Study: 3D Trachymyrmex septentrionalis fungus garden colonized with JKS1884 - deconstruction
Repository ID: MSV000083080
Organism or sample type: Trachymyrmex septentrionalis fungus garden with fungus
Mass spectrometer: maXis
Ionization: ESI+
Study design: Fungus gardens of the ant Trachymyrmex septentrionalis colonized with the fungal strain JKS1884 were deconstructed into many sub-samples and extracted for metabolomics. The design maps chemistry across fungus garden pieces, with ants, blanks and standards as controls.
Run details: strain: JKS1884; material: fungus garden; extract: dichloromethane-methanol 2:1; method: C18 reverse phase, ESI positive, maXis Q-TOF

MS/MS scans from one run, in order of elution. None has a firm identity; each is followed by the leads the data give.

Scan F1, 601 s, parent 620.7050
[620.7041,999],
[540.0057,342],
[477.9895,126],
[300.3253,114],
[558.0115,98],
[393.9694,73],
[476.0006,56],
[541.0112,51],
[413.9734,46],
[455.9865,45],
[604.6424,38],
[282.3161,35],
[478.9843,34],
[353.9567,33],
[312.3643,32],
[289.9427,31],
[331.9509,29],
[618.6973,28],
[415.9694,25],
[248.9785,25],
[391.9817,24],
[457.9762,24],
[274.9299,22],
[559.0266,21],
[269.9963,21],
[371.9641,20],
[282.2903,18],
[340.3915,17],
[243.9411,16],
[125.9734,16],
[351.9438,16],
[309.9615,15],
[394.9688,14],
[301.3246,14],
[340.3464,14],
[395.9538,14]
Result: Reads as inorganic or metal-containing ion. Estimated probability 0.80.

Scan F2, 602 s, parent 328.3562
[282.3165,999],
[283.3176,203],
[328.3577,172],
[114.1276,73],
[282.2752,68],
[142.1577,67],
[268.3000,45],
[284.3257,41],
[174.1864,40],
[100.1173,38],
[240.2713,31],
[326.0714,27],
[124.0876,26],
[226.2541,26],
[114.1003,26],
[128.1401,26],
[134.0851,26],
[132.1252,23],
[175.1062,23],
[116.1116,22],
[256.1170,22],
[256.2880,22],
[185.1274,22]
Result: C21H46NO+; most likely C21H45NO as [M+H]+. No structure assigned. A better scan would help confirm this. Estimated probability 0.84.
Peak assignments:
114.1276 = C7H16N+
174.1864 = C10H24NO+ (C11H22 lost)
268.3000 = C18H38N+ (C3H8O lost)
282.3165 = C19H40N+ (C2H6O lost)
328.3577 = C21H46NO+ precursor

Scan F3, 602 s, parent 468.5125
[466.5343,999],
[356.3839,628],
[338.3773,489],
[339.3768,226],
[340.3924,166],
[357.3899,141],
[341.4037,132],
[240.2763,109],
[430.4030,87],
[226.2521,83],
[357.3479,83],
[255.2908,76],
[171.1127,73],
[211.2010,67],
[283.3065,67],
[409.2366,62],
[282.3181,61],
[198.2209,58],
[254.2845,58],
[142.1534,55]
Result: Best ion formula, uncertain: C31H66NO+. Much of the strong signal is not assigned to this ion.

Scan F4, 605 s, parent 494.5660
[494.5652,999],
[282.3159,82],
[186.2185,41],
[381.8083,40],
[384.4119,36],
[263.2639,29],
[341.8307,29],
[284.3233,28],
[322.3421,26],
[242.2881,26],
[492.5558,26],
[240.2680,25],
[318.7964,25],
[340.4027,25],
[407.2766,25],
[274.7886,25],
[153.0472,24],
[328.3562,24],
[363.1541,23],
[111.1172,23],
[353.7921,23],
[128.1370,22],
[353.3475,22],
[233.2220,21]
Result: Best ion formula, uncertain: C34H72N+.

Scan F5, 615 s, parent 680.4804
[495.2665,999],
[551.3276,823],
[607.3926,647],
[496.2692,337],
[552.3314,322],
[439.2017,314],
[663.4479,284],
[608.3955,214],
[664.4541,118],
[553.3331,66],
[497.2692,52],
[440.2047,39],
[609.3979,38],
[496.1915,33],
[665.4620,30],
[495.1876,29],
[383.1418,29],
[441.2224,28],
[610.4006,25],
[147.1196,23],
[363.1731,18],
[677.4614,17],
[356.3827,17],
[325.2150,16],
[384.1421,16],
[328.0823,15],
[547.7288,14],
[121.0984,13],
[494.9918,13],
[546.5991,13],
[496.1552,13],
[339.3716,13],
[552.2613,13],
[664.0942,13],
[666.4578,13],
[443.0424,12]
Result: [M+NH4]+ of C42H63O4P, probably Tris(2,4-di-tert-butylphenyl)phosphate, CC(C)(C)c1ccc(OP(=O)(Oc2ccc(C(C)(C)C)cc2C(C)(C)C)Oc2ccc(C(C)(C)C)cc2C(C)(C)C)c(C(C)(C)C)c1. Likely class: Organic phosphoric acids and derivatives. Estimated probability 0.80.
Structure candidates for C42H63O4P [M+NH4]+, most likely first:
Tris(2,4-di-tert-butylphenyl)phosphate, CC(C)(C)c1ccc(OP(=O)(Oc2ccc(C(C)(C)C)cc2C(C)(C)C)Oc2ccc(C(C)(C)C)cc2C(C)(C)C)c(C(C)(C)C)c1, p=80%
other, p=20%
Peak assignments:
439.2017 = C26H32O4P+
495.2665 = C30H40O4P+ (C12H27N lost)
551.3276 = C34H48O4P+ (C8H19N lost)
607.3926 = C38H56O4P+ (C4H11N lost)

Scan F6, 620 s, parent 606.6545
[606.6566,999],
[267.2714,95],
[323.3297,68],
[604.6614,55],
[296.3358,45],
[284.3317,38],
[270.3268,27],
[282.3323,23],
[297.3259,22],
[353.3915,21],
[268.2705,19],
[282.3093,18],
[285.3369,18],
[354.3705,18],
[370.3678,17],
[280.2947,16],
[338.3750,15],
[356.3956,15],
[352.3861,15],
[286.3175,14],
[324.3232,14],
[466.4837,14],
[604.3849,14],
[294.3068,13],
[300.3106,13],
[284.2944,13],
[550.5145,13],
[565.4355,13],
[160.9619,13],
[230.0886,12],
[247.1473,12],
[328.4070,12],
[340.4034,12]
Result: Reads as siloxane background ion. A better scan would help confirm this. Estimated probability 0.93.

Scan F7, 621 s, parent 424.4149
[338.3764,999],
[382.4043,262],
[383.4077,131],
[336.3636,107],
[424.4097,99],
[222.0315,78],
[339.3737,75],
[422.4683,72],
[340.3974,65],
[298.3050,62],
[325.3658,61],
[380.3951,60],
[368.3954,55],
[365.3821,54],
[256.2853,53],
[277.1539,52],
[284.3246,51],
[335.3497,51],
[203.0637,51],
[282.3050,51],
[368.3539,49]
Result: Best ion formula, uncertain: C27H54NO2+. A better scan would help confirm this.

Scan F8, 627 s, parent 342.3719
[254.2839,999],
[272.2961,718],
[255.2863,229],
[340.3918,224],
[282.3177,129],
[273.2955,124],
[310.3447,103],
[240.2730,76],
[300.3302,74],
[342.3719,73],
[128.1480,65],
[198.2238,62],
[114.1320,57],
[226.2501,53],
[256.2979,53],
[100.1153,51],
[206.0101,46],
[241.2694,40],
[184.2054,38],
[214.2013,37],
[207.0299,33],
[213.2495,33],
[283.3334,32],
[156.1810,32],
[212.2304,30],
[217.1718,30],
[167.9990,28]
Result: Ranked ion formulas (unconfirmed): C22H48NO+, score 0.22.

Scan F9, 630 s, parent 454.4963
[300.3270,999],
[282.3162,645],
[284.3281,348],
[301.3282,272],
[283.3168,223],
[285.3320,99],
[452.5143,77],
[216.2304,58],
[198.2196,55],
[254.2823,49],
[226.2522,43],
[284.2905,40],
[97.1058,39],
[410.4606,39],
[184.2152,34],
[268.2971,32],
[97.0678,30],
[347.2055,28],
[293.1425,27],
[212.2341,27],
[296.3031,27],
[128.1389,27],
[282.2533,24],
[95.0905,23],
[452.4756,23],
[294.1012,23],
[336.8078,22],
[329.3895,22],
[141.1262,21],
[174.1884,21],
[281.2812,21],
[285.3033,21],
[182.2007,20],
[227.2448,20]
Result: Best ion formula, uncertain: C30H64NO+. A better scan would help confirm this. Estimated probability 0.76.
Peak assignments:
226.2522 = C15H32N+
282.3162 = C19H40N+ (C11H24O lost)
300.3270 = C19H42NO+ (C11H22 lost)

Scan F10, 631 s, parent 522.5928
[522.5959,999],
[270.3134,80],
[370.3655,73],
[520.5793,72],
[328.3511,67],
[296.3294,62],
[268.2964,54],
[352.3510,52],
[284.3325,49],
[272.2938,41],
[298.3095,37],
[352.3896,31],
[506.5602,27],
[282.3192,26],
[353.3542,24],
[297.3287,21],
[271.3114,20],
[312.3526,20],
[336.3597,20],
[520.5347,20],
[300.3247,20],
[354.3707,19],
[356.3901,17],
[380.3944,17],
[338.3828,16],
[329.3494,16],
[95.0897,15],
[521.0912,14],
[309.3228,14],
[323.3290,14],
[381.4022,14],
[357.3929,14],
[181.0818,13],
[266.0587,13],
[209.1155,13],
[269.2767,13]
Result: The ion is C36H76N+. A better scan would help confirm this.

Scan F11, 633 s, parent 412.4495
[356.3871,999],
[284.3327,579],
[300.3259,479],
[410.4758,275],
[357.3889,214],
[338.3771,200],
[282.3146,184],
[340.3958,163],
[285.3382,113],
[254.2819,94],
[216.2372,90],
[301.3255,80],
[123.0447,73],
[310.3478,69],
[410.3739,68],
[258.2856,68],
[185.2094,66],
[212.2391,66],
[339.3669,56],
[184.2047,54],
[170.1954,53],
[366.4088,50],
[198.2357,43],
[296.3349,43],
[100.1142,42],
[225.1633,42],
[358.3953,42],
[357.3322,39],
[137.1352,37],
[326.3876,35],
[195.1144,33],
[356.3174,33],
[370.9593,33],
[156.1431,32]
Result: Best ion formula, uncertain: C27H58NO+. A better scan would help confirm this. Estimated probability 0.88.
Peak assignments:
282.3146 = C19H40N+ (C8H18O lost)
284.3327 = C19H42N+ (C8H16O lost)
300.3259 = C19H42NO+ (C8H16 lost)
310.3478 = C21H44N+ (C6H14O lost)
338.3771 = C23H48N+ (C4H10O lost)
340.3958 = C23H50N+ (C4H8O lost)
366.4088 = C25H52N+ (C2H6O lost)

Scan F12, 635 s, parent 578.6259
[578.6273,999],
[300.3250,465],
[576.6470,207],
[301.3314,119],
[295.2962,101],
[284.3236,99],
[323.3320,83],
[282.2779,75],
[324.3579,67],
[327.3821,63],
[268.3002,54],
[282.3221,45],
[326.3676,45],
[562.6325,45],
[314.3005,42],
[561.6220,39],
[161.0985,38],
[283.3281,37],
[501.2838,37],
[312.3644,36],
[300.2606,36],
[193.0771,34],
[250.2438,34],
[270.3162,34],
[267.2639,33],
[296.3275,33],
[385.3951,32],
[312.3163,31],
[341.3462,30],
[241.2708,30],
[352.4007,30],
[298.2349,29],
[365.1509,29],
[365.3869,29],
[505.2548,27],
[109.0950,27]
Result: Best ion formula, uncertain: C39H80NO+. A better scan would help confirm this.

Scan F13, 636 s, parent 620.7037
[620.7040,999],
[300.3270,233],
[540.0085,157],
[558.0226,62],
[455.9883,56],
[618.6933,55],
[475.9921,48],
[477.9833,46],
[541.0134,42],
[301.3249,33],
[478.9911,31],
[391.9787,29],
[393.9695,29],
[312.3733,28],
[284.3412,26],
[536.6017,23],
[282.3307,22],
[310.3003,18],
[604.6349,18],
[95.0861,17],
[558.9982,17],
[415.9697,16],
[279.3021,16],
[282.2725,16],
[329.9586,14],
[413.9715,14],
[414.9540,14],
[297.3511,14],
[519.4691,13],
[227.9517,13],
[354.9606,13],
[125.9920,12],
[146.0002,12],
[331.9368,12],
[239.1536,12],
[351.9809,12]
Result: Reads as inorganic or metal-containing ion. A better scan would help confirm this. Estimated probability 0.73.

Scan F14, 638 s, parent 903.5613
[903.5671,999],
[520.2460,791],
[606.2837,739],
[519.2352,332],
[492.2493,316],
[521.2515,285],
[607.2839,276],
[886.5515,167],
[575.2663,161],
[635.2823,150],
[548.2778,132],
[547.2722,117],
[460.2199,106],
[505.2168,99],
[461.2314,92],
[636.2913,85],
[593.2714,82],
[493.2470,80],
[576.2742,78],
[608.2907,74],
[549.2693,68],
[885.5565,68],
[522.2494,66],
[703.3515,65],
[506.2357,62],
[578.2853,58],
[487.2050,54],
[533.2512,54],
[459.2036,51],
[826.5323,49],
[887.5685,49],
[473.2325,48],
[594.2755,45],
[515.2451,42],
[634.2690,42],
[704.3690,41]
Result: Best ion formula, uncertain: C55H75N4O7+. This spectrum alone may not be enough to confirm it. Estimated probability 0.66.
Peak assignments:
459.2036 = C26H27N4O4+
492.2493 = C28H34N3O5+
506.2357 = C33H32NO4+
519.2352 = C29H33N3O6+•
520.2460 = C29H34N3O6+
549.2693 = C30H37N4O6+
575.2663 = C35H35N4O4+
578.2853 = C32H40N3O7+
606.2837 = C38H40NO6+
607.2839 = C37H39N2O6+
703.3515 = C42H47N4O6+
704.3690 = C43H50N3O6+ (C12H25NO lost)
885.5565 = C55H73N4O6+ (H2O lost)
903.5671 = C55H75N4O7+ precursor

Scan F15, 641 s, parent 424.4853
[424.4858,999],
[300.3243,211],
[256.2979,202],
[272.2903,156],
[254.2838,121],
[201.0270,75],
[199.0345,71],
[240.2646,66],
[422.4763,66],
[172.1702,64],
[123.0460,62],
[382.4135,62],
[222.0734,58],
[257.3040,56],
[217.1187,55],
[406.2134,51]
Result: Best ion formula, uncertain: C29H62N+. A better scan would help confirm this.

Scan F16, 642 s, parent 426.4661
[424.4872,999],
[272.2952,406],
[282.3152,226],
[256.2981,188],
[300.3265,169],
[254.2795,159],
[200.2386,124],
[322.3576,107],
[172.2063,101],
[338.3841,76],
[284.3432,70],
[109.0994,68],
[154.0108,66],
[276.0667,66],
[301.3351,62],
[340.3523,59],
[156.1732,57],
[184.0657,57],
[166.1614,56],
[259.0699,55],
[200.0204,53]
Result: Best ion formula, uncertain: C28H60NO+. A better scan would help confirm this.
